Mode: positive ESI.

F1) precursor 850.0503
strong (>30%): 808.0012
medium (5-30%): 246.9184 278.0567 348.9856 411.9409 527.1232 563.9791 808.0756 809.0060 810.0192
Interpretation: Neutral losses: C3H6 to 808.0012. Retention time: 41 s.

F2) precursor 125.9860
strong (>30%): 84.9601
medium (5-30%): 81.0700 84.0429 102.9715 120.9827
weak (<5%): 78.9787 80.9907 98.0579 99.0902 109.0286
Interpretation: Reads as calcium adduct ion (CaC3H4NO2+). Retention time: 41 s.

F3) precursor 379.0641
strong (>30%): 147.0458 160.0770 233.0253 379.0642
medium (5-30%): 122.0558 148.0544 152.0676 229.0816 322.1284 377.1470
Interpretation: Best ion formula, uncertain: C15H16NaO10+. This scan alone may not settle the call. Some main peaks are unassigned, so the spectrum may be mixed. Retention time: 42 s.

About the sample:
Species: Citrus sinensis
MS platform: maXis 4G
Preparation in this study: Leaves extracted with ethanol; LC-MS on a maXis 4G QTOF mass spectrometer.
Extract: ethanol
Method: maXis 4G LC-MS
Material: leaf
Title: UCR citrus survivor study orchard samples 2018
